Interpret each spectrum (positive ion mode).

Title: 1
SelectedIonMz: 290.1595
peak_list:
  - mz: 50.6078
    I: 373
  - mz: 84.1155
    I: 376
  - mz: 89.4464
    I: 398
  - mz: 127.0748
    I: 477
    ann: "C7H11O2+"
  - mz: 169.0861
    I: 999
    ann: "C9H13O3+"
Assignment: Best ion formula, uncertain: C13H24NO6+. Estimated probability 0.90. Eluted at 12.1 min. Energy setting: 30.

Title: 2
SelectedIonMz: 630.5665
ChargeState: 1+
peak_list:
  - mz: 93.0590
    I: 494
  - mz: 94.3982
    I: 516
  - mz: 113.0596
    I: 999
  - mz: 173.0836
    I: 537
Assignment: Ion formula C37H76NO6+; adduct and structure open. This scan alone may not settle the call. Eluted at 12.2 min. Energy setting: 30.

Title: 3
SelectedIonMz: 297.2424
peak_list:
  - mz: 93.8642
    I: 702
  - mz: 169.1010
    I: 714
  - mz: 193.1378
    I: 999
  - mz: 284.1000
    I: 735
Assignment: Best ion formula, uncertain: C18H33O3+. Much of the strong signal is not assigned to this ion. Eluted at 12.1 min. Energy setting: 30.

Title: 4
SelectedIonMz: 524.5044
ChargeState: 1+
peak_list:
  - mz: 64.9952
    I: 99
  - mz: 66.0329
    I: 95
    ann: "C4H4N+"
  - mz: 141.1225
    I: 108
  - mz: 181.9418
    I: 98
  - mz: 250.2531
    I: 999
    ann: "C17H32N+"
  - mz: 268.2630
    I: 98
    ann: "C17H34NO+"
  - mz: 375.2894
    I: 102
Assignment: Ion C33H66NO3+, likely [M+H]+ of C33H65NO3; structure open. This scan alone may not settle the call. Estimated probability 0.93. Eluted at 12.1 min. Energy setting: 30.

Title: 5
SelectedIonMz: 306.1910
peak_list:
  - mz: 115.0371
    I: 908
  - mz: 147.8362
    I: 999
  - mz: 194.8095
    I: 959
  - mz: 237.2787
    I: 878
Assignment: Best ion formula, uncertain: C14H28NO6+. This ion alone may not settle the call. Much of the strong signal is not assigned to this ion. Eluted at 12.1 min. Energy setting: 30.

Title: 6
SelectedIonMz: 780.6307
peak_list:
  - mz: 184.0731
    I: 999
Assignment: Probably PC 34:0, C42H84NO8P, as [M+NH4]+. The selected precursor is its M+1 isotope peak. Estimated probability 0.84. The spectrum may be mixed. Eluted at 12.1 min. Energy setting: 30.

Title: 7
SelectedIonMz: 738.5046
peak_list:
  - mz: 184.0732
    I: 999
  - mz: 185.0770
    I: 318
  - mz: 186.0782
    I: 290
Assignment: Best ion formula, uncertain: C39H74NNaO8P+. Estimated probability 0.62. Eluted at 12.1 min. Energy setting: 30.

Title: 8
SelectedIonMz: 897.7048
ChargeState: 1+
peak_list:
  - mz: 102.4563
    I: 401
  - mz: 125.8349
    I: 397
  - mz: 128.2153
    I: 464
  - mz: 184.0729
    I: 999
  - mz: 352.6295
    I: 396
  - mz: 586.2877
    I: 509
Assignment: A weak lead: PE 46:4, C51H94NO8P, [M+NH4]+. Much of the strong signal is not assigned to this ion. Eluted at 12.1 min. Energy setting: 30.

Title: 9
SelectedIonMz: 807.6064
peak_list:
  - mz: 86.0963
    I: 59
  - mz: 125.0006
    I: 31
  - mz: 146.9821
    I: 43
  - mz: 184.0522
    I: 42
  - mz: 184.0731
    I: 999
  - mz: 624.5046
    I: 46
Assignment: Best ion formula, uncertain: C47H85NO7P+. The spectrum may be mixed. Eluted at 12.1 min. Energy setting: 30.

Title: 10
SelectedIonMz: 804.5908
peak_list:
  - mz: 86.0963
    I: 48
    ann: "C5H12N+"
  - mz: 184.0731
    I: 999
    ann: "C5H15NO4P+"
  - mz: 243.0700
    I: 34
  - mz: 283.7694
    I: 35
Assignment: Best ion formula, uncertain: C47H83NO7P+. Estimated probability 0.51. The spectrum may be mixed. Eluted at 12.2 min. Energy setting: 30.

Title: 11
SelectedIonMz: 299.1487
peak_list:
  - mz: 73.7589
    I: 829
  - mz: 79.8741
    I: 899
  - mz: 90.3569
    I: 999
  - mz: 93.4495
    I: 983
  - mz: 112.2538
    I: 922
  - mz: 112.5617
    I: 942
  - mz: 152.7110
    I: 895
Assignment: Best ion formula, uncertain: C15H23O6+. This ion alone may not settle the call. Much of the strong signal is not assigned to this ion. The spectrum may be mixed. Eluted at 12.1 min. Energy setting: 30.

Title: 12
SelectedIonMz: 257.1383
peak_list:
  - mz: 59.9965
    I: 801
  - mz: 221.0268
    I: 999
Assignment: Best ion formula, uncertain: C13H21O5+. This ion alone may not settle the call. Eluted at 12.1 min. Energy setting: 30.

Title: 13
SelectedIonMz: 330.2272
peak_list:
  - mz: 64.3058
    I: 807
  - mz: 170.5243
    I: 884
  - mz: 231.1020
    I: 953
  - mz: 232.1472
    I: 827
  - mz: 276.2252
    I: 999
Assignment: Best ion formula, uncertain: C17H32NO5+. Much of the strong signal is not assigned to this ion. The spectrum may be mixed. Eluted at 12.1 min. Energy setting: 30.

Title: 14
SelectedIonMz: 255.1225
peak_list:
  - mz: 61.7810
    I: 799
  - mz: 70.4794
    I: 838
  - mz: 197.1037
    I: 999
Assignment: Best ion formula, uncertain: C13H19O5+. This scan alone may not settle the call. Much of the strong signal is not assigned to this ion. The spectrum may be mixed. Eluted at 12.1 min. Energy setting: 30.

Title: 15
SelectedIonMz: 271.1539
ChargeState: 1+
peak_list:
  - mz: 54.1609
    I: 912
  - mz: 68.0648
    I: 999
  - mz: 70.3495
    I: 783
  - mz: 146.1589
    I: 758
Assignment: Best ion formula, uncertain: C14H23O5+. This ion alone may not settle the call. Much of the strong signal is not assigned to this ion. Eluted at 12.1 min. Energy setting: 30.

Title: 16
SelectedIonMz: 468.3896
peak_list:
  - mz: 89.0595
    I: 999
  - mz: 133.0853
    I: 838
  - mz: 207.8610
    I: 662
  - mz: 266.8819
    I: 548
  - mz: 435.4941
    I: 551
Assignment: Best ion formula, uncertain: C24H54NO7+. This scan alone may not settle the call. Estimated probability 0.70. Eluted at 12.1 min. Energy setting: 30.
Chance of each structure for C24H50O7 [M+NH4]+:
- 17% Hexaethylene glycol monododecyl ether, CCCCCCCCCCCCOCCOCCOCCOCCOCCOCCO
- 83% not listed

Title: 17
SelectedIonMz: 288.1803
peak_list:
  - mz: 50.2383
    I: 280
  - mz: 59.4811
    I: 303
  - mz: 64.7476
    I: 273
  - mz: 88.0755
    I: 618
    ann: "C4H10NO+"
  - mz: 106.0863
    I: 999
    ann: "C4H12NO2+"
  - mz: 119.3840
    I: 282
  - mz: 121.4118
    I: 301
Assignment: Ion C14H26NO5+, likely [M+H]+ of C14H25NO5; structure open. Estimated probability 0.79. The spectrum may be mixed. Eluted at 12.1 min. Energy setting: 30.

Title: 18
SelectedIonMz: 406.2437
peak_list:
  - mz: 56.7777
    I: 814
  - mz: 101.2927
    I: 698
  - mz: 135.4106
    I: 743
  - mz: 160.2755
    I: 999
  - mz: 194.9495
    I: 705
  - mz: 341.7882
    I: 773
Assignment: Best ion formula, uncertain: C19H36NO8+. This scan alone may not settle the call. Much of the strong signal is not assigned to this ion. Eluted at 12.1 min. Energy setting: 30.

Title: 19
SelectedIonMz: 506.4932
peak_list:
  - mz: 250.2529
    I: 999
    ann: "C17H32N+"
  - mz: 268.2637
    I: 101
    ann: "C17H34NO+"
  - mz: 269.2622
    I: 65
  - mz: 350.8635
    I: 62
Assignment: Probably Cer 33:1;O2, C33H65NO3, as [M+H-H2O]+. Estimated probability 0.72. Eluted at 12.1 min. Energy setting: 30.

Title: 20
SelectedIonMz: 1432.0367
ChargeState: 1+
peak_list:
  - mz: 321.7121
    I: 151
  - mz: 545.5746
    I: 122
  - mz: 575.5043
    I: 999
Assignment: Ion formula C78H149N2O16P2+; adduct and structure open. This ion alone may not settle the call. Much of the strong signal is not assigned to this ion. Eluted at 12.1 min. Energy setting: 30.

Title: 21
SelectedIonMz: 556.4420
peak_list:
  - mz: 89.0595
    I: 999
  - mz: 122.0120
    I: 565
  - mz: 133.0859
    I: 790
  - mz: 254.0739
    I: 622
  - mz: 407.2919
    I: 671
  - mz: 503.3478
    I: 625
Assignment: Tentatively Octaethylene glycol monododecyl ether, CCCCCCCCCCCCOCCOCCOCCOCCOCCOCCOCCOCCO or a related isomer (C28H58O9, [M+NH4]+). Eluted at 12.1 min. Energy setting: 30.

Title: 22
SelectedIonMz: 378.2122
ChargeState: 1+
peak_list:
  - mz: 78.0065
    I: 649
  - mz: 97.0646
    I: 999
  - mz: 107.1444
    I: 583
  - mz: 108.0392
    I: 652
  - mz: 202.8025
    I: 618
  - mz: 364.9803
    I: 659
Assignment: Best ion formula, uncertain: C17H32NO8+. This scan alone may not settle the call. Much of the strong signal is not assigned to this ion. Eluted at 12.1 min. Energy setting: 30.

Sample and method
Organism: Caenorhabditis elegans
Acquired on: Thermo Orbitrap ID-X Tribrid
Method: positive mode lipidomics, C18
Time: day 1 adult
Genotype: wild type
Medium: NGM plates with OP50, 51 mM NaCl
Material: whole worms (day 1 adults)
Sample: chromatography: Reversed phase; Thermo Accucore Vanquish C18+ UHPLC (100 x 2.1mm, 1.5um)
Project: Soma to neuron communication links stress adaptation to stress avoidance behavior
